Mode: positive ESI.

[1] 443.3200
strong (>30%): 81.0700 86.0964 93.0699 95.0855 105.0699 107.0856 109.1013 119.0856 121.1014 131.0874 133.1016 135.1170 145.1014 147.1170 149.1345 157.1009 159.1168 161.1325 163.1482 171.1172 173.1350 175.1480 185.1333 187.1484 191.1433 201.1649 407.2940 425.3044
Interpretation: Ion formula probably C22H43N4O5+. This spectrum alone may not be enough to confirm it. Confidence 0.64. Retention 242 s.
Peak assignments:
- 201.1649 C15H21+
- 191.1433 C13H19O+
- 187.1484 C14H19+
- 185.1333 C14H17+
- 175.1480 C13H19+
- 171.1172 C13H15+
- 163.1482 C12H19+
- 161.1325 C12H17+
- 159.1168 C12H15+
- 157.1009 C12H13+
- 147.1170 C11H15+
- 145.1014 C11H13+
- 135.1170 C10H15+
- 133.1016 C10H13+
- 119.0856 C9H11+
- 109.1013 C8H13+
- 107.0856 C8H11+
- 105.0699 C8H9+
- 95.0855 C7H11+
- 93.0699 C7H9+
- 86.0964 C5H12N+
- 81.0700 C6H9+

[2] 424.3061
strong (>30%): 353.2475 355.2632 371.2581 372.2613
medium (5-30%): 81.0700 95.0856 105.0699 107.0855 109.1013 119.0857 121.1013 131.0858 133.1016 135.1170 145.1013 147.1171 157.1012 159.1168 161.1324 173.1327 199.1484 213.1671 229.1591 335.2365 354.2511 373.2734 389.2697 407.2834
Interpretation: Ion C24H42NO5+, likely [M+NH4]+ of C24H38O5; structure open. Confidence 1.00. Retention 246 s.
Structure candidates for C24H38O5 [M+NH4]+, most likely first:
- 3-Dehydrocholic acid, CC(CCC(=O)O)C1CCC2C3C(O)CC4CC(=O)CCC4(C)C3CC(O)C12C, p=0.30
- CC(CCC(=O)O)C1CCC2C3CCC4CC(O)CC(=O)C4(C)C3CC(O)C12C, p=0.09
- 3alpha,9alpha-Dihydroxy-11-oxo-5beta-cholan-24-oic Acid, CC(CCC(=O)O)C1CCC2C3CCC4CC(O)CCC4(C)C3(O)C(=O)CC12C, p=0.06
- 6beta,12alpha-Dihydroxy-3-oxo-5beta-cholan-24-oic Acid, CC(CCC(=O)O)C1CCC2C3CC(O)C4CC(=O)CCC4(C)C3CC(O)C12C, p=0.06
- CC(CCC(=O)O)C1CCC2C3OC(=O)CC4CC(O)CCC4(C)C3CCC12C, p=0.05
- none of these, p=0.44
Peak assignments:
- 389.2697 C24H37O4+ loss of H2O + NH3
- 371.2581 C24H35O3+ loss of 2 H2O + NH3
- 353.2475 C24H33O2+ loss of H9NO3
- 335.2365 C24H31O+ loss of H11NO4
- 229.1591 C16H21O+ loss of C8H21NO4
- 199.1484 C15H19+
- 173.1327 C13H17+
- 161.1324 C12H17+
- 159.1168 C12H15+
- 157.1012 C12H13+
- 147.1171 C11H15+
- 145.1013 C11H13+
- 135.1170 C10H15+
- 133.1016 C10H13+
- 131.0858 C10H11+
- 119.0857 C9H11+
- 109.1013 C8H13+
- 107.0855 C8H11+
- 105.0699 C8H9+
- 95.0856 C7H11+
- 81.0700 C6H9+

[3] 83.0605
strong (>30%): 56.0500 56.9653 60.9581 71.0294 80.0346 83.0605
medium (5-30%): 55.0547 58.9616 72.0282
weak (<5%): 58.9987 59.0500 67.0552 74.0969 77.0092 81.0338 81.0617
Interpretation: The ion is C4H7N2+. A better scan would help confirm this. Some main peaks are unassigned, so the spectrum may be mixed. Retention 246 s.

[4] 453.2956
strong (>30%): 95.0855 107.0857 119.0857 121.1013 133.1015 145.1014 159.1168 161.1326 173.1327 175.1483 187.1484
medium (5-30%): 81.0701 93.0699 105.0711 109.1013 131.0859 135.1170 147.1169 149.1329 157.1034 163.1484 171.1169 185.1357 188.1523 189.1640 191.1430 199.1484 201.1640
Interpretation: Ion formula probably C29H41O4+. This ion alone may not settle the call. Confidence 0.80. Retention 247 s.
Peak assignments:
- 201.1640 C15H21+
- 199.1484 C15H19+
- 191.1430 C13H19O+
- 189.1640 C14H21+
- 187.1484 C14H19+
- 175.1483 C13H19+
- 173.1327 C13H17+
- 171.1169 C13H15+
- 163.1484 C12H19+
- 161.1326 C12H17+
- 159.1168 C12H15+
- 149.1329 C11H17+
- 147.1169 C11H15+
- 145.1014 C11H13+
- 135.1170 C10H15+
- 133.1015 C10H13+
- 131.0859 C10H11+
- 119.0857 C9H11+
- 109.1013 C8H13+
- 107.0857 C8H11+
- 105.0711 C8H9+
- 95.0855 C7H11+
- 93.0699 C7H9+
- 81.0701 C6H9+

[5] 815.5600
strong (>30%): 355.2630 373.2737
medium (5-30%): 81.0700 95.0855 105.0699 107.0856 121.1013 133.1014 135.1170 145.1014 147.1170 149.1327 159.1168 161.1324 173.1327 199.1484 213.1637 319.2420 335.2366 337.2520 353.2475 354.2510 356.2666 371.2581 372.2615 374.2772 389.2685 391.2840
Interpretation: By mass alone: 173.1327 C13H17+, 161.1324 C12H17+, 159.1168 C12H15+, 149.1327 C11H17+, 147.1170 C11H15+, 145.1014 C11H13+, 135.1170 C10H15+, 133.1014 C10H13+, 107.0856 C8H11+, 105.0699 C8H9+, 95.0855 C7H11+, 81.0700 C6H9+. No confident formula. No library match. Retention 247 s.

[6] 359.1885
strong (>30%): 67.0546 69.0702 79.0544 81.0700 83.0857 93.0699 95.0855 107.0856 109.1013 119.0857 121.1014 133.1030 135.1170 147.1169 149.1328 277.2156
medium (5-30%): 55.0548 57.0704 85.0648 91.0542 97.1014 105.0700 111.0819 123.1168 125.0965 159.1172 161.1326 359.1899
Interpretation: By mass alone: 161.1326 C12H17+, 159.1172 C12H15+, 149.1328 C11H17+, 147.1169 C11H15+, 135.1170 C10H15+, 123.1168 C9H15+, 119.0857 C9H11+, 109.1013 C8H13+, 107.0856 C8H11+, 105.0700 C8H9+, 97.1014 C7H13+, 95.0855 C7H11+, 93.0699 C7H9+, 91.0542 C7H7+, 83.0857 C6H11+, 81.0700 C6H9+, 79.0544 C6H7+, 69.0702 C5H9+, 67.0546 C5H7+, 57.0704 C4H9+, 55.0548 C4H7+. Possible markers: 91.0542 (benzyl or tropylium). No confident formula. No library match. Retention 247 s.

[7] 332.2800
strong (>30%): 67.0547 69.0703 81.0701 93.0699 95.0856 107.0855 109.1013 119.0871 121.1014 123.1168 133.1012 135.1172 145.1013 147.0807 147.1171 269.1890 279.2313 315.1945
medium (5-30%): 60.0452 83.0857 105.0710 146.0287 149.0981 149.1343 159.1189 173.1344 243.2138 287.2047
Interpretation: Tentatively the lipid FA 18:1;O2 (C18H34O4, [M+NH4]+). Confidence 0.55. Retention 250 s.
Peak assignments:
- 279.2313 C18H31O2+ loss of 2 H2O + NH3
- 147.1171 C11H15+ loss of C7H23NO4
- 147.0807 C10H11O+ loss of C8H27NO3
- 145.1013 C11H13+ loss of C7H25NO4
- 135.1172 C10H15+ loss of C8H23NO4
- 133.1012 C10H13+ loss of C8H25NO4
- 123.1168 C9H15+
- 109.1013 C8H13+
- 107.0855 C8H11+
- 105.0710 C8H9+
- 95.0856 C7H11+
- 93.0699 C7H9+
- 83.0857 C6H11+
- 81.0701 C6H9+
- 69.0703 C5H9+
- 67.0547 C5H7+

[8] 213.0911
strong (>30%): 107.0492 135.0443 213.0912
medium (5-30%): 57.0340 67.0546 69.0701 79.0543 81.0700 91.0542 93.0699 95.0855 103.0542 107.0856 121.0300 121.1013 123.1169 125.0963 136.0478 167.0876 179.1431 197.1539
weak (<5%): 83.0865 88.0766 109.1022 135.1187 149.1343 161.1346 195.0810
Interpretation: Precursor loses C6H6 to 135.0443. Formula candidates: C14H13O2+ (score 0.89, explains 76%). Under C14H13O2+: fragment formulas: 195.0810 C14H11O+, 135.0443 C8H7O2+, 107.0492 C7H7O+, 103.0542 C8H7+, 93.0699 C7H9+, 91.0542 C7H7+, 81.0700 C6H9+, 79.0543 C6H7+, 67.0546 C5H7+, 57.0340 C3H5O+. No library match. Retention 250 s.

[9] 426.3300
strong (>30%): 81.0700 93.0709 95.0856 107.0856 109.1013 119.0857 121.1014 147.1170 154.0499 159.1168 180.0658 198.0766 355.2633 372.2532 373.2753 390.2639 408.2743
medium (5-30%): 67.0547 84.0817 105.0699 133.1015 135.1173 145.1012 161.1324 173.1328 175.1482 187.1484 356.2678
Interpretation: By mass alone: 173.1328 C13H17+, 161.1324 C12H17+, 159.1168 C12H15+, 147.1170 C11H15+, 145.1012 C11H13+, 135.1173 C10H15+, 133.1015 C10H13+, 119.0857 C9H11+, 109.1013 C8H13+, 107.0856 C8H11+, 105.0699 C8H9+, 95.0856 C7H11+, 93.0709 C7H9+, 84.0817 C5H10N+, 81.0700 C6H9+, 67.0547 C5H7+. Possible markers: 84.0817 (lysine or pipecolate immonium). No confident formula. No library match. Retention 251 s.

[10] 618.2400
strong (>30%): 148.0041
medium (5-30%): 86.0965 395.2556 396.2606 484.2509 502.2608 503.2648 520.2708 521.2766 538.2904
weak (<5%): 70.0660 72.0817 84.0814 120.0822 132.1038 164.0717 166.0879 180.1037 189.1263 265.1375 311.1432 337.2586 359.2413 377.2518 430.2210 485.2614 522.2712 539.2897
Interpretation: [M+Na]+ of C26H45NO10S2; a weak lead is 3-Sulfocholyltaurine, CC(CCC(=O)NCCS(=O)(=O)O)C1CCC2C3C(O)CC4CC(OS(=O)(=O)O)CCC4(C)C3CC(O)C12C or something close to it. Confidence 0.51. Retention 251 s.
Structure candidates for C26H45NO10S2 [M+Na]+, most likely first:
- 3-Sulfocholyltaurine, CC(CCC(=O)NCCS(=O)(=O)O)C1CCC2C3C(O)CC4CC(OS(=O)(=O)O)CCC4(C)C3CC(O)C12C, p=0.14
- CC(CCC(=O)NCCS(=O)(=O)O)C1CCC2C3C(OS(=O)(=O)O)CC4CC(O)CCC4(C)C3CC(O)C12C, p=0.09
- CC(CCC(=O)NCCS(=O)(=O)O)C1CCC2C3C(OS(=O)(=O)O)C(O)C4CC(O)CCC4(C)C3CCC12C, p=0.07
- none of these, p=0.70
Peak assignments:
- 520.2708 C26H43NNaO6S+ loss of H2O4S
- 86.0965 C5H12N+

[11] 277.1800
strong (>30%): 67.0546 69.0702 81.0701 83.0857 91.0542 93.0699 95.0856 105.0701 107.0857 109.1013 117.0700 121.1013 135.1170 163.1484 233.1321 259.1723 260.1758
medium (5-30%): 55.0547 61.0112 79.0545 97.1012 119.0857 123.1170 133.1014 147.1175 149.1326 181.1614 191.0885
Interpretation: Ion formula probably C17H25O3+. Confidence 0.87. Retention 251 s.
Peak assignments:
- 163.1484 C12H19+ loss of C5H6O3
- 149.1326 C11H17+ loss of C6H8O3
- 147.1175 C11H15+ loss of C6H10O3
- 135.1170 C10H15+ loss of C7H10O3
- 133.1014 C10H13+ loss of C7H12O3
- 123.1170 C9H15+ loss of C8H10O3
- 119.0857 C9H11+ loss of C8H14O3
- 117.0700 C9H9+ loss of C8H16O3
- 109.1013 C8H13+ loss of C9H12O3
- 107.0857 C8H11+ loss of C9H14O3
- 105.0701 C8H9+ loss of C9H16O3
- 97.1012 C7H13+ loss of C10H12O3
- 95.0856 C7H11+ loss of C10H14O3
- 93.0699 C7H9+ loss of C10H16O3
- 91.0542 C7H7+ loss of C10H18O3
- 83.0857 C6H11+ loss of C11H14O3
- 81.0701 C6H9+ loss of C11H16O3
- 79.0545 C6H7+ loss of C11H18O3
- 69.0702 C5H9+
- 67.0546 C5H7+
- 55.0547 C4H7+

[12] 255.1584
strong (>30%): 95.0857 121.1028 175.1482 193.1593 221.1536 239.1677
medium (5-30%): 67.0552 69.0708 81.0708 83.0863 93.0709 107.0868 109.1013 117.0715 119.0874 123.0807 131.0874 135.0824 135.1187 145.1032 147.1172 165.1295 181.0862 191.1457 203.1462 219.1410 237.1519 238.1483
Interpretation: The ion is C14H23O4+. Retention 251 s.

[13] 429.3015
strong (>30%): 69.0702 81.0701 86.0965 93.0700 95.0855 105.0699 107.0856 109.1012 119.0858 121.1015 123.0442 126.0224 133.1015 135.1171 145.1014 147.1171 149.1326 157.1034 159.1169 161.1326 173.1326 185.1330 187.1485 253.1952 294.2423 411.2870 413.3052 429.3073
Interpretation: By mass alone: 173.1326 C13H17+, 161.1326 C12H17+, 159.1169 C12H15+, 149.1326 C11H17+, 147.1171 C11H15+, 145.1014 C11H13+, 135.1171 C10H15+, 133.1015 C10H13+, 119.0858 C9H11+, 109.1012 C8H13+, 107.0856 C8H11+, 105.0699 C8H9+, 95.0855 C7H11+, 93.0700 C7H9+, 86.0965 C5H12N+, 81.0701 C6H9+, 69.0702 C5H9+. Possible markers: 86.0965 (leucine or isoleucine immonium). No confident formula. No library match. Retention 251 s.

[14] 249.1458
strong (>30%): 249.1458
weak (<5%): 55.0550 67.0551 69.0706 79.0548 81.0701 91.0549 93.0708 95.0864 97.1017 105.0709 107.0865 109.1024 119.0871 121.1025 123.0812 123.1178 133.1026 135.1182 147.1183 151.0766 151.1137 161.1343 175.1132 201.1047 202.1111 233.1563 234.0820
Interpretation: By mass alone: 135.1182 C10H15+, 123.1178 C9H15+, 123.0812 C8H11O+, 109.1024 C8H13+, 107.0865 C8H11+, 97.1017 C7H13+, 95.0864 C7H11+, 93.0708 C7H9+, 81.0701 C6H9+, 79.0548 C6H7+, 69.0706 C5H9+, 67.0551 C5H7+, 55.0550 C4H7+. No confident formula. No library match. Retention 253 s.

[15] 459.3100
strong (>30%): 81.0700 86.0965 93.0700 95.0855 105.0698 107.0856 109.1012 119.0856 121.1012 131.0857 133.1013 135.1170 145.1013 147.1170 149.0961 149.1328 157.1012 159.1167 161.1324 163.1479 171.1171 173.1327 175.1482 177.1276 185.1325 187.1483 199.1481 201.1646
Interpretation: By mass alone: 173.1327 C13H17+, 171.1171 C13H15+, 163.1479 C12H19+, 161.1324 C12H17+, 159.1167 C12H15+, 157.1012 C12H13+, 149.1328 C11H17+, 147.1170 C11H15+, 145.1013 C11H13+, 135.1170 C10H15+, 133.1013 C10H13+, 131.0857 C10H11+, 119.0856 C9H11+, 109.1012 C8H13+, 107.0856 C8H11+, 105.0698 C8H9+, 95.0855 C7H11+, 93.0700 C7H9+, 86.0965 C5H12N+, 81.0700 C6H9+. Possible markers: 86.0965 (leucine or isoleucine immonium). No confident formula. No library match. Retention 254 s.

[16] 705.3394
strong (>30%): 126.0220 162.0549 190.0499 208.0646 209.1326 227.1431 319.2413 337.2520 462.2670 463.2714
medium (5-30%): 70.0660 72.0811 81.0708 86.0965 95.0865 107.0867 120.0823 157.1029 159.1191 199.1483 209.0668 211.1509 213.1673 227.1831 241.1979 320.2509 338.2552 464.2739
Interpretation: By mass alone: 107.0867 C8H11+, 95.0865 C7H11+, 86.0965 C5H12N+, 81.0708 C6H9+, 72.0811 C4H10N+, 70.0660 C4H8N+. Possible markers: 86.0965 (leucine or isoleucine immonium). No confident formula. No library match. Retention 254 s.

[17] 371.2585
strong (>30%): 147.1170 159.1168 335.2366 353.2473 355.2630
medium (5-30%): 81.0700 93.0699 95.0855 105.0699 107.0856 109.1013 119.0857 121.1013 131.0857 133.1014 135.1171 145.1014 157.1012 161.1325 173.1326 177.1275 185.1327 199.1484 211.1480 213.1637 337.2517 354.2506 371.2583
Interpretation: The ion is C24H35O3+. Possibly formed in the source. Confidence 1.00. Retention 255 s.
Peak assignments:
- 371.2583 precursor
- 353.2473 C24H33O2+ loss of H2O
- 335.2366 C24H31O+ loss of 2 H2O
- 213.1637 C16H21+ loss of C8H14O3
- 211.1480 C16H19+ loss of C8H16O3
- 199.1484 C15H19+ loss of C9H16O3
- 185.1327 C14H17+ loss of C10H18O3
- 177.1275 C12H17O+ loss of C12H18O2
- 173.1326 C13H17+ loss of C11H18O3
- 161.1325 C12H17+
- 159.1168 C12H15+
- 157.1012 C12H13+
- 147.1170 C11H15+
- 145.1014 C11H13+
- 135.1171 C10H15+
- 133.1014 C10H13+
- 131.0857 C10H11+
- 119.0857 C9H11+
- 109.1013 C8H13+
- 107.0856 C8H11+
- 105.0699 C8H9+
- 95.0855 C7H11+
- 93.0699 C7H9+
- 81.0700 C6H9+

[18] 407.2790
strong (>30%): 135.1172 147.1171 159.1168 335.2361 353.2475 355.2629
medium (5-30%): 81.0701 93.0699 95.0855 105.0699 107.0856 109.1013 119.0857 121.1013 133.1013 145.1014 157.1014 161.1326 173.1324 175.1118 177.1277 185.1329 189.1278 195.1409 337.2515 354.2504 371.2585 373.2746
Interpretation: The ion is C24H39O5+. Class: Steroids and steroid derivatives. Confidence 1.00. Retention 256 s.
Peak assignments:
- 371.2585 C24H35O3+ loss of 2 H2O
- 353.2475 C24H33O2+ loss of 3 H2O
- 335.2361 C24H31O+ loss of H8O4
- 189.1278 C13H17O+
- 185.1329 C14H17+
- 177.1277 C12H17O+
- 175.1118 C12H15O+
- 173.1324 C13H17+
- 161.1326 C12H17+
- 159.1168 C12H15+
- 157.1014 C12H13+
- 147.1171 C11H15+
- 145.1014 C11H13+
- 135.1172 C10H15+
- 133.1013 C10H13+
- 119.0857 C9H11+
- 109.1013 C8H13+
- 107.0856 C8H11+
- 105.0699 C8H9+
- 95.0855 C7H11+
- 93.0699 C7H9+
- 81.0701 C6H9+

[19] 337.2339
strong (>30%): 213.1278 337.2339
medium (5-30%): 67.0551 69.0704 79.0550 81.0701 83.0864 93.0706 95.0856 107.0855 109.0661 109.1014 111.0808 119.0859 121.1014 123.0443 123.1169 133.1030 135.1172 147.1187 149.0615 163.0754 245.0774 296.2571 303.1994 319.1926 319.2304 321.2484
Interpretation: By mass alone: 135.1172 C10H15+, 123.1169 C9H15+, 119.0859 C9H11+, 109.1014 C8H13+, 109.0661 C7H9O+, 107.0855 C8H11+, 95.0856 C7H11+, 93.0706 C7H9+, 83.0864 C6H11+, 81.0701 C6H9+, 79.0550 C6H7+, 69.0704 C5H9+, 67.0551 C5H7+. No confident formula. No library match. Retention 256 s.

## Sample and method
Source: Mus musculus
Acquired on: Q Exactive
Study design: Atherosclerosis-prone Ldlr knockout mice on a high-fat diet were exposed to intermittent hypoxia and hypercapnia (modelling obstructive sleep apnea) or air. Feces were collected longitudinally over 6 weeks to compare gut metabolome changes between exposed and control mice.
Material: feces
Treatment: intermittent hypoxia and hypercapnia
Health: obstructive sleep apnea model
Time: age 10 weeks
Method: RPLC positive mode Q Exactive
Genotype: Ldlr knockout
Medium: high-fat diet
Title: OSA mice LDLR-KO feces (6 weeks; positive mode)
